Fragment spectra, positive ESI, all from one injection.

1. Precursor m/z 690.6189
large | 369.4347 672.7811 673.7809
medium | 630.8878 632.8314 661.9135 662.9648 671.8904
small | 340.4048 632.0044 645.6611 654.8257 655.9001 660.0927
Tentative composition C47H80NO2+. Retention 4311 s.

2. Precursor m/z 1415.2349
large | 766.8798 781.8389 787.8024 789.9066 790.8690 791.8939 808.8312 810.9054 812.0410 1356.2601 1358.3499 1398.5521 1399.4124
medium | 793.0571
Tentative composition C98H160NO4+. Another ion of the same compound would help confirm this. Much of the strong signal is not assigned to this ion. Retention 4306 s.

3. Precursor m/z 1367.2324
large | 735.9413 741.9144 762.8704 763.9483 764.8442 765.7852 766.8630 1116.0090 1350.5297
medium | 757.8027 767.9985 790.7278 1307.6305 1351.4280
Tentative composition C94H160NO4+. Another ion of the same compound would help confirm this. Much of the strong signal is not assigned to this ion. Retention 4333 s.

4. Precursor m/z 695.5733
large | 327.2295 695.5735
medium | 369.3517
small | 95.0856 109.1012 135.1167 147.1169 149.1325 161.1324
Probably CE 20:4, C47H76O2, as [M+Na]+. Retention 4289 s.
Peak formulas, by exact mass: 327.2295 C20H32NaO2+; 695.5735 precursor

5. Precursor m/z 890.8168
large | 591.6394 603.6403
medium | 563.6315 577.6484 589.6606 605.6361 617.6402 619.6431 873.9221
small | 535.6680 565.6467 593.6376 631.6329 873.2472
Tentative composition C56H108NO6+. This scan alone may not settle the call. Retention 4274 s.

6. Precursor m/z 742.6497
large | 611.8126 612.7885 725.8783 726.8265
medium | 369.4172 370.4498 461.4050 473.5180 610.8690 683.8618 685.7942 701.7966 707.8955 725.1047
Tentative composition C51H84NO2+. This scan alone may not settle the call. Retention 4308 s.

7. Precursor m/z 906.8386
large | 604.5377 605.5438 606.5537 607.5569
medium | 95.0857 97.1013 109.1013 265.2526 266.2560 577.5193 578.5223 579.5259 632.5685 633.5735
By mass alone: 109.1013 C8H13+, 97.1013 C7H13+, 95.0857 C7H11+. Retention 4295 s.

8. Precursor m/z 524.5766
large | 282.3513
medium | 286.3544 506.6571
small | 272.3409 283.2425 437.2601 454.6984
Tentative composition C35H74NO+. Retention 4287 s.

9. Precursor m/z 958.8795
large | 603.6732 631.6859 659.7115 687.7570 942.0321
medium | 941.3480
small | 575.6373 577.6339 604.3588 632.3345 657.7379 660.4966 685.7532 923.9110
Tentative composition C61H116NO6+. This scan alone may not settle the call. Retention 4331 s.

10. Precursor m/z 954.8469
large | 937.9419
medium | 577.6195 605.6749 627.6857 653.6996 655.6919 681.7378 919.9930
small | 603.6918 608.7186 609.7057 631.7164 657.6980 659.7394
Tentative composition C61H112NO6+. Much of the strong signal is not assigned to this ion. Retention 4278 s.

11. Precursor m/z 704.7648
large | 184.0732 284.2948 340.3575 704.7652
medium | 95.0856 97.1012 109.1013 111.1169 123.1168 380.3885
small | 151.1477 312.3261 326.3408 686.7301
By mass alone: 151.1477 C11H19+, 123.1168 C9H15+, 111.1169 C8H15+, 109.1013 C8H13+, 97.1012 C7H13+, 95.0856 C7H11+. Retention 4284 s.

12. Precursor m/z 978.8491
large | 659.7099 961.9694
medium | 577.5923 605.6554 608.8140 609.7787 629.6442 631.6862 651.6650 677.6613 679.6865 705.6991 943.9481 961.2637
Tentative composition C63H112NO6+. Retention 4261 s.

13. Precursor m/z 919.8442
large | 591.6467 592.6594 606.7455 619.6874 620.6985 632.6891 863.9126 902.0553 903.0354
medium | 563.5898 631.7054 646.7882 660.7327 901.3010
Tentative composition C57H111N2O6+. Another ion of the same compound would help confirm this. Retention 4303 s.

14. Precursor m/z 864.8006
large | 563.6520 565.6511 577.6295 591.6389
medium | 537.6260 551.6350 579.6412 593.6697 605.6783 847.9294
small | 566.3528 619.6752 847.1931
Tentative composition C54H106NO6+. This scan alone may not settle the call. Retention 4269 s.

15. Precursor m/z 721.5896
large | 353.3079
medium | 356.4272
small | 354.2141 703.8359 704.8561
Tentative composition C49H78NaO2+. This scan alone may not settle the call. Much of the strong signal is not assigned to this ion. Retention 4301 s.

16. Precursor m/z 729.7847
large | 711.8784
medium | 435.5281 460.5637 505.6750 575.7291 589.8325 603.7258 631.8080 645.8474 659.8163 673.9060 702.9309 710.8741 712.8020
Mass differences fit H3PO4 to 631.8080. Retention 4341 s.

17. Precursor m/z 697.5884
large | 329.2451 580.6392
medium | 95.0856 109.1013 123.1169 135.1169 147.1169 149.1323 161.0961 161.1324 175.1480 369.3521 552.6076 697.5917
Tentative composition C47H78NaO2+. Likely class: Steroids and steroid derivatives. This scan alone may not settle the call. Retention 4335 s.
Peak formulas, by exact mass: 95.0856 C7H11+; 109.1013 C8H13+; 123.1169 C9H15+; 135.1169 C10H15+; 147.1169 C11H15+; 149.1323 C11H17+; 161.0961 C11H13O+; 161.1324 C12H17+; 175.1480 C13H19+; 329.2451 C20H34NaO2+; 697.5917 precursor

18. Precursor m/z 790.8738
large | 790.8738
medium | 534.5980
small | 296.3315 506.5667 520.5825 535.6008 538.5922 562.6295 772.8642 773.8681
[M+H]+ of C54H111NO; a weak lead is N,N-dioctadecyloctadecan-1-amine oxide, CCCCCCCCCCCCCCCCCC[N+]([O-])(CCCCCCCCCCCCCCCCCC)CCCCCCCCCCCCCCCCCC or something close to it. Retention 4338 s.
Peak formulas, by exact mass: 296.3315 C20H42N+; 506.5667 C35H72N+; 520.5825 C36H74N+; 534.5980 C37H76N+; 538.5922 C36H76NO+; 562.6295 C39H80N+; 772.8642 C54H110N+ loss of H2O; 790.8738 precursor
Chance of each structure for C54H111NO [M+H]+: N,N-dioctadecyloctadecan-1-amine oxide, CCCCCCCCCCCCCCCCCC[N+]([O-])(CCCCCCCCCCCCCCCCCC)CCCCCCCCCCCCCCCCCC: 0.60; not listed: 0.40

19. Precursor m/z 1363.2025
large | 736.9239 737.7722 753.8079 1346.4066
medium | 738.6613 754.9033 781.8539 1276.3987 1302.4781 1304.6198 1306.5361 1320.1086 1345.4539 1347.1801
Ion formula C94H156NO4+; adduct and structure open. Another ion of the same compound would help confirm this. Much of the strong signal is not assigned to this ion. Retention 4291 s.

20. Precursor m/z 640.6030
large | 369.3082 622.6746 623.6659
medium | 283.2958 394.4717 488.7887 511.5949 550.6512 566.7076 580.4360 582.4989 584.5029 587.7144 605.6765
Tentative composition C43H78NO2+. This scan alone may not settle the call. Retention 4312 s.

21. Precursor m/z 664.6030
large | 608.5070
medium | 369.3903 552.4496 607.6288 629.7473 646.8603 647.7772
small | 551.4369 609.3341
Tentative composition C45H78NO2+. This scan alone may not settle the call. Much of the strong signal is not assigned to this ion. Retention 4280 s.

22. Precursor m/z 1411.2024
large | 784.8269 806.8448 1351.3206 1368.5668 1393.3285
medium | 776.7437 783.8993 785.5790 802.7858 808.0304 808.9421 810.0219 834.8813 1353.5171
Tentative composition C98H156NO4+. Another ion of the same compound would help confirm this. Much of the strong signal is not assigned to this ion. Retention 4272 s.

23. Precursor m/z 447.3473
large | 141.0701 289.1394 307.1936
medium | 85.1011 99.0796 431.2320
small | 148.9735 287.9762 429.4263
By mass alone: 141.0701 C11H9+, 85.1011 C6H13+. Retention 4320 s.

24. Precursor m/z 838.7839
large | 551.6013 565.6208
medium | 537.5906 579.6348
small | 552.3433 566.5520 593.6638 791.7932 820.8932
Ion formula C52H104NO6+; adduct and structure open. This scan alone may not settle the call. Retention 4270 s.

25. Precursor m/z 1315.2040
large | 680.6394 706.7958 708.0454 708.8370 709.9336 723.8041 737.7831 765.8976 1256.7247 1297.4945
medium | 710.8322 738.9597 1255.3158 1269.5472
Tentative composition C90H156NO4+. Another ion of the same compound would help confirm this. Much of the strong signal is not assigned to this ion. Retention 4324 s.

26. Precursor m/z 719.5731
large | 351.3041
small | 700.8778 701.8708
Tentative formulas, best first: C51H75O2+ (59% of fragment height). Retention 4269 s.

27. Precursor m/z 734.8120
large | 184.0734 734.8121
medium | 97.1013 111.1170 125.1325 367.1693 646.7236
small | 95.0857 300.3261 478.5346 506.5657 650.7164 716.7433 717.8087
By mass alone: 125.1325 C9H17+, 111.1170 C8H15+, 97.1013 C7H13+. Retention 4292 s.

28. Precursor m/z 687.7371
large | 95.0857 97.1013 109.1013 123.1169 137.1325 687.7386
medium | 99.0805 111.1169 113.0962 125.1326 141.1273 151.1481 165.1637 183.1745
Tentative formulas, best first: C48H95O+ (97% of fragment height). If right, neutral C48H94O, [M+H]+. Under C48H95O+: main product ions: 183.1745 C12H23O+, 165.1637 C12H21+, 151.1481 C11H19+, 141.1273 C9H17O+, 137.1325 C10H17+, 125.1326 C9H17+, 123.1169 C9H15+, 113.0962 C7H13O+, 111.1169 C8H15+, 109.1013 C8H13+, 99.0805 C6H11O+, 97.1013 C7H13+, 95.0857 C7H11+. Retention 4280 s.

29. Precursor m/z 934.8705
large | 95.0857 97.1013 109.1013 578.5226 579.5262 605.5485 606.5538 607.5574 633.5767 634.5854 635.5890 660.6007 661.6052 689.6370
Tentative composition C59H114NO6+. The selected precursor is its M+2 isotope peak. Retention 4336 s.

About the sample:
Organism or sample type: Homo sapiens
Instrument: LTQ Orbitrap Velos
Preparation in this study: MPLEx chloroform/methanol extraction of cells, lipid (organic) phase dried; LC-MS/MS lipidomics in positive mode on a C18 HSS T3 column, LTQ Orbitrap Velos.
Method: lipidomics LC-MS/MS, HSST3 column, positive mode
Time: 12 h
Material: primary lung fibroblasts
Treatment: mock infection (control)
Project: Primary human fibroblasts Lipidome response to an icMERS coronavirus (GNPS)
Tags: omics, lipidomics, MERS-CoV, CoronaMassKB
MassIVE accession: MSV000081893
